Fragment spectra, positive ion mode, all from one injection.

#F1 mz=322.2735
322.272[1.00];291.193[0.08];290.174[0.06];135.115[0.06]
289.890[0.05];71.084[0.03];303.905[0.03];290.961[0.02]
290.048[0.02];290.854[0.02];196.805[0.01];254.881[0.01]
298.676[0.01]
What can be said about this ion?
Ion formula probably C20H36NO2+. It comes off at 954 s.

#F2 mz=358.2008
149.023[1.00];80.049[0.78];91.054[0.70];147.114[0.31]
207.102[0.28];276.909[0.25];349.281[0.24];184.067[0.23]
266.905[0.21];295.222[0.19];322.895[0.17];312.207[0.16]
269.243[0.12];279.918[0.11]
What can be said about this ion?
Ion formula probably C21H28NO4+. It comes off at 940 s.
Peaks:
  80.049 C5H6N+
  91.054 C7H7+
  149.023 C8H5O3+

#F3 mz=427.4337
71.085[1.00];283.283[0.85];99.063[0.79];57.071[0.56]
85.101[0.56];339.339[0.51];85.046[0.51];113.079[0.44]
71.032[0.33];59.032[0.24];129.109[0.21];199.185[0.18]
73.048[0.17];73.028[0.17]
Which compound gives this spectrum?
Formula: undetermined. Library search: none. It comes off at 951 s.

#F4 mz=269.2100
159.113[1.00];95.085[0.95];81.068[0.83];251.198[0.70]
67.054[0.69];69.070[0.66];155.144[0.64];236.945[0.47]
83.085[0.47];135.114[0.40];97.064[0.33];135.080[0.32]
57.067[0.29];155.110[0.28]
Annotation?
Ion formula C16H29O3+; adduct and structure open. It comes off at 940 s.

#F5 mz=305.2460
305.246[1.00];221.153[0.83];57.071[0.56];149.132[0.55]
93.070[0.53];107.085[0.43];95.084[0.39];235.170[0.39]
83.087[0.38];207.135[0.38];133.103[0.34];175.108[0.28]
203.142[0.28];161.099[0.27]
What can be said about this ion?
Ion formula C20H33O2+; adduct and structure open. It comes off at 952 s.

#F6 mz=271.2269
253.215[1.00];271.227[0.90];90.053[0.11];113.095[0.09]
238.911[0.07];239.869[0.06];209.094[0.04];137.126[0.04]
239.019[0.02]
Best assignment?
Ion formula probably C16H31O3+. A better scan would help confirm this. It comes off at 966 s.
Peaks:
  113.095 C7H13O+
  253.215 C16H29O2+ loss of H2O
  271.227 C16H31O3+ precursor

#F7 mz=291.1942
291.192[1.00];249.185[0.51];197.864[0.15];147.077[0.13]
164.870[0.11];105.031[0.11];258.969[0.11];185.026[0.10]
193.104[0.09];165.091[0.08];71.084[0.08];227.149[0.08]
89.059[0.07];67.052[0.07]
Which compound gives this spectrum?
Ion formula probably C18H27O3+. It comes off at 938 s.

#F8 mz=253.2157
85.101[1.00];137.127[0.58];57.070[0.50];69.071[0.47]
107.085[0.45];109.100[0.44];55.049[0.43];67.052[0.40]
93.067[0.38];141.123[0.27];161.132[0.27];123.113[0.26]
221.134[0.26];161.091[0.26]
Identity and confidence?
Ion formula C16H29O2+; adduct and structure open. Much of the strong signal is not assigned to this ion. It comes off at 966 s.

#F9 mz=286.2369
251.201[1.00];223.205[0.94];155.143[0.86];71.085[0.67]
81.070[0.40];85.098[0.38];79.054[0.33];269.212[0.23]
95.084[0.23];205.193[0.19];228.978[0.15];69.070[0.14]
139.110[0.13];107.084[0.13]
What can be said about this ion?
Likely formula C16H28O3 ([M+NH4]+, ion C16H32NO3+). It comes off at 939 s.
Peaks:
  69.070 C5H9+
  71.085 C5H11+
  79.054 C6H7+
  81.070 C6H9+
  95.084 C7H11+
  107.084 C8H11+
  155.143 C10H19O+
  223.205 C15H27O+ loss of CH5NO2

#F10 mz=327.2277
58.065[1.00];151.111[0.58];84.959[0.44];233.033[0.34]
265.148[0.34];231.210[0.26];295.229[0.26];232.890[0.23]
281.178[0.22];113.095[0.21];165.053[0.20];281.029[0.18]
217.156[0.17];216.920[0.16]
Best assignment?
Formula: undetermined. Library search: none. It comes off at 949 s.

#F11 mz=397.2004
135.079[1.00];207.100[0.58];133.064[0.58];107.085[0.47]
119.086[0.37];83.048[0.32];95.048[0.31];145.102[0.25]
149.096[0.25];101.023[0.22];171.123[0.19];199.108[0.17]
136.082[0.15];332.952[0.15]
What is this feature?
Ion formula probably C24H29O5+. It comes off at 973 s.
Peaks:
  95.048 C6H7O+
  101.023 C4H5O3+
  107.085 C8H11+
  119.086 C9H11+
  133.064 C9H9O+
  135.079 C9H11O+
  149.096 C10H13O+
  207.100 C12H15O3+

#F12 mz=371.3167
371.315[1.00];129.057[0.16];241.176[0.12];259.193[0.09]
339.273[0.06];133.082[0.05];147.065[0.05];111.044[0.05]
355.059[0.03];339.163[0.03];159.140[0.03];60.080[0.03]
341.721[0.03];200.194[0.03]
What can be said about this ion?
Ion formula C22H43O4+; adduct and structure open. A better scan would help confirm this. It comes off at 954 s.

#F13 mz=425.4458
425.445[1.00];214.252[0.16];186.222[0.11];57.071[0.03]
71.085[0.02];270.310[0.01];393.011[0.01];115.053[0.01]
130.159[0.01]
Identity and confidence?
[M+H]+ of C27H56N2O; probably 1-dodecyl-3-tetradecylurea, CCCCCCCCCCCCCCNC(=O)NCCCCCCCCCCCC or a near isomer. Class: Organic carbonic acids and derivatives. It comes off at 972 s.
Peaks:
  71.085 C5H11+
  186.222 C12H28N+
  214.252 C14H32N+
  425.445 C27H57N2O+ precursor
Chance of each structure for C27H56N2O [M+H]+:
  0.74 1-dodecyl-3-tetradecylurea, CCCCCCCCCCCCCCNC(=O)NCCCCCCCCCCCC
  0.26 not listed

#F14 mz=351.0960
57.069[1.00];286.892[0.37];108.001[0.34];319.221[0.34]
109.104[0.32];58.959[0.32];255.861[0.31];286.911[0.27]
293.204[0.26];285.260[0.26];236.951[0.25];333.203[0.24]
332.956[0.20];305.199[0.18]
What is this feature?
Formula: undetermined. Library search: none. It comes off at 942 s.

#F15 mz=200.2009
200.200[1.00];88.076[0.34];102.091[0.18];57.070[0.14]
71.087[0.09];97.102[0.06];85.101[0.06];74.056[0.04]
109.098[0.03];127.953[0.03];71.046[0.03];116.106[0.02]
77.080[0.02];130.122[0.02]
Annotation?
[M+H]+ of C12H25NO; probably Dodecanamide, CCCCCCCCCCCC(N)=O or a near isomer. Class: Fatty Acyls. It comes off at 952 s.
Peaks:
  57.070 C4H9+
  85.101 C6H13+
  88.076 C4H10NO+
  97.102 C7H13+
  102.091 C5H12NO+ loss of C7H14
  116.106 C6H14NO+ loss of C6H12
  130.122 C7H16NO+ loss of C5H10
  200.200 C12H26NO+ precursor
Chance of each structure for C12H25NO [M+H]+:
  0.78 Dodecanamide, CCCCCCCCCCCC(N)=O
  0.22 not listed

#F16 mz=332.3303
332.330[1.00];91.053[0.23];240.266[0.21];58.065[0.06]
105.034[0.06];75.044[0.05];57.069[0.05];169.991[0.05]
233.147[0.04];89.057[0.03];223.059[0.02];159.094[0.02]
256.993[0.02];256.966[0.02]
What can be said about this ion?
[M]+ of C23H42N; a weak lead is Benzyl-dimethyl-tetradecylammonium, CCCCCCCCCCCCCC[N+](C)(C)Cc1ccccc1 or something close to it. It comes off at 971 s.
Peaks:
  57.069 C4H9+
  58.065 C3H8N+
  91.053 C7H7+
  240.266 C16H34N+ loss of C7H8
  332.330 C23H42N+ precursor
Chance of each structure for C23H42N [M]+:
  0.58 Benzyl-dimethyl-tetradecylammonium, CCCCCCCCCCCCCC[N+](C)(C)Cc1ccccc1
  0.42 not listed

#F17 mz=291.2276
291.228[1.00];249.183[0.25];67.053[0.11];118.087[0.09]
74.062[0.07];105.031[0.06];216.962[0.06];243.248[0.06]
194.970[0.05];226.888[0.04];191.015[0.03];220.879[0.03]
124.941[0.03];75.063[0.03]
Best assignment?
Ion formula probably C17H32NaO2+. Another ion of the same compound would help confirm this. It comes off at 943 s.

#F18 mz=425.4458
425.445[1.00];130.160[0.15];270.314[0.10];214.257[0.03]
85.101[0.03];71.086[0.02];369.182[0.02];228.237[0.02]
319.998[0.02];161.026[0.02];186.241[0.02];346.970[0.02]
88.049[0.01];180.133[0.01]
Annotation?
Ion formula probably C27H57N2O+. A better scan would help confirm this. It comes off at 941 s.

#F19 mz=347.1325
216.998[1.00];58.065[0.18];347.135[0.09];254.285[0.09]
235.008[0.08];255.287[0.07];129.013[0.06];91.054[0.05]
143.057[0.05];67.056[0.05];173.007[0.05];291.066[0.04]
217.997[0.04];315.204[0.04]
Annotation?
Formula: undetermined. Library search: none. It comes off at 947 s.

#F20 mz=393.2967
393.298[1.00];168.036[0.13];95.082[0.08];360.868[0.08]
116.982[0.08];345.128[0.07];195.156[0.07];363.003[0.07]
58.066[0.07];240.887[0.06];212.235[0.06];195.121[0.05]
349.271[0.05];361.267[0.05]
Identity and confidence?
Ion formula probably C22H42NaO4+. Another ion of the same compound would help confirm this. It comes off at 949 s.

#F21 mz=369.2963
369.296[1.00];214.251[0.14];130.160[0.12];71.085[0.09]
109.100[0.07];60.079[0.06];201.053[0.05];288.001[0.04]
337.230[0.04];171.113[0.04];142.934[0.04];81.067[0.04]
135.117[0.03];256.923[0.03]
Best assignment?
Formula: undetermined. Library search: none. It comes off at 955 s.

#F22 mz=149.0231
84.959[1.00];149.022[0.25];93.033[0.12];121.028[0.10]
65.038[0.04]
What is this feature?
Ion formula probably C8H5O3+. Much of the strong signal is not assigned to this ion. It comes off at 938 s.

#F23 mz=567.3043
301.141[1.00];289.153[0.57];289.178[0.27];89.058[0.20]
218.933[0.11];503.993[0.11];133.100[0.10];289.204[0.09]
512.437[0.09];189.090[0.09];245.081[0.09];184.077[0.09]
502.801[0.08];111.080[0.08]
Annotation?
Formula: undetermined. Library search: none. It comes off at 948 s.

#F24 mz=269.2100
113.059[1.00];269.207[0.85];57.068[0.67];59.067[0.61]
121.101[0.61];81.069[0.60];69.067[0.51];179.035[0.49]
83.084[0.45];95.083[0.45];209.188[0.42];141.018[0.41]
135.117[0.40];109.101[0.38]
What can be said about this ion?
Mass differences fit C2H4O2 to 209.188. Formula: undetermined. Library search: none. It comes off at 971 s.

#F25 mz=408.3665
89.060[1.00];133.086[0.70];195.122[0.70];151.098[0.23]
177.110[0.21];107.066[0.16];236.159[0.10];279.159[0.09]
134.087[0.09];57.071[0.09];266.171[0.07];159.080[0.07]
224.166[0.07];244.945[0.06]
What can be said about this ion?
[M+NH4]+ of C22H46O5; a weak lead is 2-[2-[2-(2-tetradecoxyethoxy)ethoxy]ethoxy]ethanol, CCCCCCCCCCCCCCOCCOCCOCCOCCO or something close to it. Class: Organooxygen compounds. It comes off at 960 s.
Peaks:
  195.122 C8H19O5+
Chance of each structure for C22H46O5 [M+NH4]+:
  0.61 2-[2-[2-(2-tetradecoxyethoxy)ethoxy]ethoxy]ethanol, CCCCCCCCCCCCCCOCCOCCOCCOCCO
  0.39 not listed

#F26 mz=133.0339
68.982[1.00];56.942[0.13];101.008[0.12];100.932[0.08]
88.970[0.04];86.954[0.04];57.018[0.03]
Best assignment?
Probably not a sample metabolite as such: magnesium adduct ion, MgC3H9O4+. It comes off at 952 s.

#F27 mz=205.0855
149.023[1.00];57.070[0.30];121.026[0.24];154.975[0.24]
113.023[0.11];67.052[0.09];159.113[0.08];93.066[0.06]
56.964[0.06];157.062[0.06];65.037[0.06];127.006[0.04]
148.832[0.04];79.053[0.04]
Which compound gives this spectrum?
Likely formula C12H12O3 ([M+H]+, ion C12H13O3+). It comes off at 940 s.
Peaks:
  57.070 C4H9+
  65.037 C5H5+
  113.023 C5H5O3+ loss of C7H8
  149.023 C8H5O3+ loss of C4H8
Chance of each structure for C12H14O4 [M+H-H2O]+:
  0.13 Monobutyl phthalate, CCCCOC(=O)c1ccccc1C(=O)O
  0.87 not listed

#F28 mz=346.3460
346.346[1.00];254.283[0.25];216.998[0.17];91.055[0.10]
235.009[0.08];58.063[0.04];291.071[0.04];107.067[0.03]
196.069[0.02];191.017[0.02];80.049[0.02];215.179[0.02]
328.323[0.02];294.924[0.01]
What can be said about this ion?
Ion formula C24H44N+; adduct and structure open. Class: Benzene and substituted derivatives. A better scan would help confirm this. It comes off at 946 s.
Peaks:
  80.049 C5H6N+
  91.055 C7H7+
  254.283 C17H36N+ loss of C7H8
  346.346 C24H44N+ precursor
Chance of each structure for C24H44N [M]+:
  0.30 benzyl-dimethyl-pentadecylazanium, CCCCCCCCCCCCCCC[N+](C)(C)Cc1ccccc1
  0.08 benzyl-methyl-dioctylazanium, CCCCCCCC[N+](C)(CCCCCCCC)Cc1ccccc1
  0.03 benzyl-ethyl-methyl-tetradecylazanium, CCCCCCCCCCCCCC[N+](C)(CC)Cc1ccccc1
  0.59 not listed

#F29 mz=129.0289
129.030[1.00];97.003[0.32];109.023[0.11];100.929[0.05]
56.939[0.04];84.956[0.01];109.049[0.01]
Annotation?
Mass differences fit HF to 109.023, CH4O to 97.003. Formula: undetermined. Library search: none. It comes off at 963 s.

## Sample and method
Species: Mus musculus
Mass spectrometer: 6545 Q-TOF LC/MS
Material: bronchoalveolar lavage fluid
Treatment: IL-4 engineered extracellular vesicles
Health: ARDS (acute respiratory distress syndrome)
Latitude and longitude as deposited: 40.00 N, 83.02 W
Extract: chloroform-methanol-water (1:3:1)
Study: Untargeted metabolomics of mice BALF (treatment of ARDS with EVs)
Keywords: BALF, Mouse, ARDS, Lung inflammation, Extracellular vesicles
